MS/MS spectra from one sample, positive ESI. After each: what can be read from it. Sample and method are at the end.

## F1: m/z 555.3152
strong (>30%): 70.0660 [C4H8N+] 229.1551 [C11H21N2O3+] 230.1588
medium (5-30%): 71.0693 86.0971 [C5H12N+] 87.0560 [C3H7N2O+] 183.1497 [C10H19N2O+] 211.1445 [C11H19N2O2+] 212.1036 [C9H14N3O3+] 212.1481 213.1073 231.1608 245.1140 [C10H17N2O5+] 325.1878 326.1911 327.1940 345.2037 442.2576
Call: Ion C25H43N6O8+, likely [M+H]+ of C25H42N6O8; structure open. Class: Polypeptides. This scan alone may not settle the call. Confidence 0.92. tR 459 s.
Ranked candidates for C25H42N6O8 [M+H]+: CC(C)CC(NC(=O)C1CCCN1C(=O)C1CCCN1)C(=O)NC(C(=O)NC(CCC(N)=O)C(=O)O)C(C)O (in silico), p=0.08 | CCC(C)C(NC(=O)C1CCCN1C(=O)C1CCCN1)C(=O)NC(C(=O)NC(CCC(N)=O)C(=O)O)C(C)O (in silico), p=0.04 | other, p=0.88

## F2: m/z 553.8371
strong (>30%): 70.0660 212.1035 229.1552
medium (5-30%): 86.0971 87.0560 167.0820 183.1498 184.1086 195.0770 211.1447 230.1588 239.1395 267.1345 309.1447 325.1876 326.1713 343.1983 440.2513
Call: Small ions: 167.0820 C8H11N2O2+, 87.0560 C3H7N2O+, 86.0971 C5H12N+. tR 459 s.

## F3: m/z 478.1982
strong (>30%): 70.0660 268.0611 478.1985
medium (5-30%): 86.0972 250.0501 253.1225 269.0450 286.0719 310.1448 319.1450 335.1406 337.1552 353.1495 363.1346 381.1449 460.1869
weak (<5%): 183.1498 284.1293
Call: Small ions: 86.0972 C5H12N+. tR 459 s.

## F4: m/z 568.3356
strong (>30%): 70.0660 [C4H8N+]
medium (5-30%): 86.0972 [C5H12N+] 183.1500 [C10H19N2O+] 198.1494 [C11H20NO2+] 211.1448 [C11H19N2O2+] 226.1444 [C12H20NO3+] 229.1553 [C11H21N2O3+] 309.1447
weak (<5%): 212.1033 455.2518
Call: Tentatively CCC(C)C(NC(=O)C1CCCN1C(=O)C(NC(=O)C1CCCN1C(=O)C(N)CCC(=O)O)C(C)CC)C(=O)O or a related isomer (C27H45N5O8, [M+H]+). Confidence 0.51. tR 461 s.

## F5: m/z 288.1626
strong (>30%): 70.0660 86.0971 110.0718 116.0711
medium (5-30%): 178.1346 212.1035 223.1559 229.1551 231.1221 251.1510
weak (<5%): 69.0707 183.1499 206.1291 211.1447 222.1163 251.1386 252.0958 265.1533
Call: Small ions: 116.0711 C5H10NO2+, 86.0971 C5H12N+. tR 461 s.

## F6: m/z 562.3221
strong (>30%): 415.2687 461.2744 [C22H38N4NaO5+] 562.3224 [precursor]
medium (5-30%): 70.0660 [C4H8N+] 86.0971 [C5H12N+] 104.0536 229.1556 [C11H21N2O3+] 348.1902 500.3222 [C25H43N5NaO4+ loss of CH2O3]
weak (<5%): 110.0717 [C5H8N3+] 129.1024 [C6H13N2O+] 183.1492 [C10H19N2O+] 203.0815 [C11H11N2O2+] 251.1377 [C11H20N2NaO3+] 303.8450 344.1967 [C17H27N3NaO3+] 518.2953 [C24H41N5NaO6+ loss of C2H4O] 544.3125 [C26H43N5NaO6+ loss of H2O]
Call: Tentatively CCC(C)C(N)C(=O)N1CCCC1C(=O)N1CCCC1C(=O)NC(CC(C)C)C(=O)NC(C(=O)O)C(C)O or a related isomer (C26H45N5O7, [M+Na]+). Class: Polypeptides. Confidence 0.52. tR 462 s.
Ranked candidates for C26H45N5O7 [M+Na]+: CCC(C)C(N)C(=O)N1CCCC1C(=O)N1CCCC1C(=O)NC(CC(C)C)C(=O)NC(C(=O)O)C(C)O, p=0.26 | CCC(C)C(N)C(=O)N1CCCC1C(=O)N1CCCC1C(=O)NC(C(=O)NC(C(=O)O)C(C)O)C(C)CC (in silico), p=0.05 | CC(C)CC(N)C(=O)N1CCCC1C(=O)N1CCCC1C(=O)NC(CC(C)C)C(=O)NC(C(=O)O)C(C)O (in silico), p=0.03 | CCC(C)C(NC(=O)C1CCCN1C(=O)C1CCCN1C(=O)C(N)CC(C)C)C(=O)NC(C(=O)O)C(C)O (in silico), p=0.03 | other, p=0.63

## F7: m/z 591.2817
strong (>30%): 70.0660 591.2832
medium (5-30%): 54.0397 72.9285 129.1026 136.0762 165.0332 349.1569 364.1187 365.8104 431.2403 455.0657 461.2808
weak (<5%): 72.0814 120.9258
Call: Small ions: 136.0762 C8H10NO+, 129.1026 C6H13N2O+, 72.0814 C4H10N+. tR 462 s.

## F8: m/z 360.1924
strong (>30%): 70.0660 [C4H8N+] 263.1396 [C14H19N2O3+ loss of C5H7NO]
medium (5-30%): 116.0711 [C5H10NO2+] 120.0813 [C8H10N+] 126.0555 [C6H8NO2+] 169.0765 [C11H9N2+] 217.1341 [C13H17N2O+] 245.1291 [C14H17N2O2+] 360.1925 [precursor]
weak (<5%): 98.0607 [C5H8NO+] 195.1135 197.0715
Call: Tentatively Pro-Pro-Phe, O=C(O)C(Cc1ccccc1)NC(=O)C1CCCN1C(=O)C1CCCN1 or a related isomer (C19H25N3O4, [M+H]+). Class: Polypeptides. Confidence 0.52. tR 462 s.
Ranked candidates for C19H25N3O4 [M+H]+: Pro-Pro-Phe, O=C(O)C(Cc1ccccc1)NC(=O)C1CCCN1C(=O)C1CCCN1, p=0.35 | Pro-Phe-Pro, O=C(NC(Cc1ccccc1)C(=O)N1CCCC1C(=O)O)C1CCCN1, p=0.04 | other, p=0.61

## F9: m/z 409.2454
strong (>30%): 70.0660 [C4H8N+] 86.0972 [C5H12N+] 409.2462 [precursor]
medium (5-30%): 72.0817 [C4H10N+] 84.0815 [C5H10N+] 98.0607 [C5H8NO+] 126.0553 [C6H8NO2+] 139.1235 [C8H15N2+] 147.1136 [C6H15N2O2+] 167.1183 [C9H15N2O+] 183.1499 [C10H19N2O+] 195.1137 [C10H15N2O2+] 211.1448 [C11H19N2O2+] 215.1400 [C10H19N2O3+] 294.1822 [C15H24N3O3+] 308.1974 [C16H26N3O3+] 312.1938 [C15H26N3O4+ loss of C5H7NO] 365.2186 [C18H29N4O4+ loss of C2H4O]
Call: Tentative composition C20H33N4O5+. Confidence 0.78. tR 463 s.

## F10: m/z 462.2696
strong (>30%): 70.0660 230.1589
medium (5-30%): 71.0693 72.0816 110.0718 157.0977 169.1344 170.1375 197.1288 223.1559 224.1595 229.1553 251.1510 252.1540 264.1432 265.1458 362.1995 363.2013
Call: Small ions: 169.1344 C9H17N2O+, 157.0977 C7H13N2O2+, 110.0718 C5H8N3+. tR 464 s.

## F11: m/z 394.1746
strong (>30%): 70.0660 [C4H8N+] 183.1498 [C10H19N2O+] 212.1037 [C9H14N3O3+] 297.1215 [C15H18N2NaO3+ loss of C5H7NO] 394.1748 [precursor]
medium (5-30%): 84.0816 [C5H10N+] 86.0972 [C5H12N+] 114.0919 [C6H12NO+] 167.0818 [C8H11N2O2+] 184.1084 [C8H14N3O2+] 195.0770 [C9H11N2O3+] 238.1553 [C12H20N3O2+] 263.1397 [C14H19N2O3+] 311.1005 [C15H16N2NaO4+ loss of C5H9N]
weak (<5%): 72.0817 125.0712 129.1023 136.0760
Call: Ion C20H25N3NaO4+, likely [M+Na]+ of C20H25N3O4; structure open. This scan alone may not settle the call. Confidence 0.77. tR 465 s.

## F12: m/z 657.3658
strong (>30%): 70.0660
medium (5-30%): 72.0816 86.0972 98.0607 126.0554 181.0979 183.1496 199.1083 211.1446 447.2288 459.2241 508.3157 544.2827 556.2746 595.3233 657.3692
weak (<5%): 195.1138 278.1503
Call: Small ions: 126.0554 C6H8NO2+, 98.0607 C5H8NO+, 86.0972 C5H12N+. tR 465 s.

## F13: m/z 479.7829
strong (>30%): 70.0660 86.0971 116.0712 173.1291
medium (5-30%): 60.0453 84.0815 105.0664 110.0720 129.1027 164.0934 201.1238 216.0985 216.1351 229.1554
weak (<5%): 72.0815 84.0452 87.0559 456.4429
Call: Small ions: 173.1291 C8H17N2O2+, 164.0934 C7H10N5+, 129.1027 C6H13N2O+, 116.0712 C5H10NO2+, 110.0720 C5H8N3+, 105.0664 C3H9N2O2+, 86.0971 C5H12N+, 84.0815 C5H10N+. tR 465 s.

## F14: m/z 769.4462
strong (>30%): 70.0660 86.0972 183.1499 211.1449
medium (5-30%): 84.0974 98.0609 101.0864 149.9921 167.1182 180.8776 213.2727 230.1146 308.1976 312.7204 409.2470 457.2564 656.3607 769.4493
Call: Small ions: 167.1182 C9H15N2O+, 86.0972 C5H12N+. tR 466 s.

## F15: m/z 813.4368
strong (>30%): 70.0660 [C4H8N+] 72.0816 [C4H10N+] 183.1498 [C10H19N2O+] 211.1447 [C11H19N2O2+] 217.1189 [C9H17N2O4+] 312.1925 [C15H26N3O4+] 528.3044 597.3259
medium (5-30%): 86.0972 [C5H12N+] 159.0769 [C6H11N2O3+] 171.1133 [C8H15N2O2+] 187.0719 [C7H11N2O4+] 199.1084 [C9H15N2O3+] 215.1395 [C10H19N2O3+] 294.1818 [C15H24N3O3+] 318.1668 [C13H24N3O6+] 496.2769 [C22H42NO11+] 579.3145
Call: Ion C36H61N8O13+, likely [M+H]+ of C36H60N8O13; structure open. This scan alone may not settle the call. Confidence 0.87. tR 471 s.

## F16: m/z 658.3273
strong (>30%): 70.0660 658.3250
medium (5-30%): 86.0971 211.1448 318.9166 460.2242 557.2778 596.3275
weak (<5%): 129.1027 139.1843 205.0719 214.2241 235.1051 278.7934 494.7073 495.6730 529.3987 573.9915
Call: Tentative composition C30H46N6NaO9+. What was isolated is the M+1 isotope of that ion. Confidence 0.69. tR 472 s.

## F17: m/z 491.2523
strong (>30%): 70.0660 [C4H8N+] 229.1553 [C11H21N2O3+]
medium (5-30%): 72.0816 [C4H10N+] 86.0971 [C5H12N+] 120.0814 [C8H10N+] 136.0760 [C8H10NO+] 199.1085 [C9H15N2O3+] 217.1342 [C13H17N2O+] 227.1032 [C10H15N2O4+] 229.1190 [C10H17N2O4+] 245.1289 [C14H17N2O2+] 344.1824 [C15H26N3O6+] 374.1720 [C19H24N3O5+] 491.2505 [precursor]
weak (<5%): 116.0710 [C5H10NO2+] 183.1133 [C9H15N2O2+] 263.1395 [C14H19N2O3+] 376.1692
Call: Ion C24H35N4O7+, likely [M+H]+ of C24H34N4O7; structure open. This scan alone may not settle the call. Confidence 0.76. tR 474 s.
Ranked candidates for C24H34N4O7 [M+H]+: CC(C)C(NC(=O)C(CCC(=O)O)NC(=O)C1CCCN1C(=O)C(N)Cc1ccccc1)C(=O)O (in silico), p=0.13 | other, p=0.87

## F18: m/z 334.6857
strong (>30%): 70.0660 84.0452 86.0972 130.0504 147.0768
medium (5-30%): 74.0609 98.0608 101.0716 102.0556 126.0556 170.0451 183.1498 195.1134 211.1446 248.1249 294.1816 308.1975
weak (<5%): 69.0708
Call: Small ions: 130.0504 C5H8NO3+, 126.0556 C6H8NO2+, 102.0556 C4H8NO2+, 101.0716 C4H9N2O+, 98.0608 C5H8NO+, 86.0972 C5H12N+, 84.0452 C4H6NO+. tR 474 s.

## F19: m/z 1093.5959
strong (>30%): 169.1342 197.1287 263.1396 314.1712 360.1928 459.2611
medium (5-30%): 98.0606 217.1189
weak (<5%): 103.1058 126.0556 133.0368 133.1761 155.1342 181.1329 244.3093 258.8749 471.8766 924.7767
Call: Small ions: 169.1342 C9H17N2O+, 98.0606 C5H8NO+. tR 474 s.

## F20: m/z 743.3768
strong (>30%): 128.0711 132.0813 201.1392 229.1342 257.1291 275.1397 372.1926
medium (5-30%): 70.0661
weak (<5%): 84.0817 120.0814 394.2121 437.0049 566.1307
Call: Possibly a dimer of the ion at 372.1926. Small ions: 132.0813 C9H10N+, 128.0711 C6H10NO2+. tR 476 s.

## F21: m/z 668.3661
strong (>30%): 70.0660 [C4H8N+] 86.0972 [C5H12N+] 183.1498 [C10H19N2O+] 211.1447 [C11H19N2O2+] 555.3154 [C25H43N6O8+]
medium (5-30%): 98.0607 [C5H8NO+] 126.0555 [C6H8NO2+] 147.0768 [C5H11N2O3+] 195.1134 [C10H15N2O2+] 229.1552 [C11H21N2O3+] 248.1247 [C9H18N3O5+] 308.1976 [C16H26N3O3+] 312.1924 [C15H26N3O4+] 409.2451 421.2824 440.2518 458.2623 [C20H36N5O7+] 522.3304
Call: Ion C30H50N7O10+, likely [M+H]+ of C30H49N7O10; structure open. Confidence 0.77. tR 480 s.

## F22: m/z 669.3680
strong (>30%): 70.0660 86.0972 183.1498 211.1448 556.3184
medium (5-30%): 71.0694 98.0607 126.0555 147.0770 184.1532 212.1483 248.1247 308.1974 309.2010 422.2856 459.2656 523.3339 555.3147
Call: Tentative composition C30H50N7O10+. What was isolated is the M+1 isotope of that ion. Confidence 0.72. tR 480 s.

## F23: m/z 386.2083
strong (>30%): 96.0814 [C6H10N+] 146.0969 [C10H12N+] 243.1498 [C15H19N2O+] 271.1447 [C16H19N2O2+] 289.1552 [C16H21N2O3+ loss of C5H7NO] 386.2083 [precursor]
medium (5-30%): 70.0660 [C4H8N+] 86.0971 [C5H12N+] 116.0711 [C5H10NO2+] 142.0868 [C7H12NO2+]
weak (<5%): 63.9329 74.0607 84.0814 120.0812 [C8H10N+] 170.8982 215.1548 [C14H19N2+] 225.1390 264.1027
Call: Tentative composition C21H28N3O4+. Confidence 0.65. tR 481 s.

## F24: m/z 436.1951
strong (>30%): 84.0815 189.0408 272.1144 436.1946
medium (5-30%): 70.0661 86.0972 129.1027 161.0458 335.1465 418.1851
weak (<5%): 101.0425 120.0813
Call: Tentative formulas, best first: C18H34N3O5S2+, score 0.24. Small ions: 129.1027 C6H13N2O+, 86.0972 C5H12N+, 84.0815 C5H10N+. tR 482 s.

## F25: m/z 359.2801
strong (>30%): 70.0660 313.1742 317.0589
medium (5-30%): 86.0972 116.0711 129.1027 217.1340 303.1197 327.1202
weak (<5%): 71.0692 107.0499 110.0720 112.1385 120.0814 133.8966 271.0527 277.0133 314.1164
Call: Small ions: 129.1027 C6H13N2O+, 116.0711 C5H10NO2+, 86.0972 C5H12N+. tR 483 s.

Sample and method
Organism: Bacillus amyloliquefaciens
Acquired on: Q Exactive
Preparation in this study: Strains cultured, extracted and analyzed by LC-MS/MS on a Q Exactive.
Strain: GZYCT-4
Dataset: Tiny Earth JGI strains Batch 1
Tags: Tiny Earth, JGI, Antibiotic Discovery
Repository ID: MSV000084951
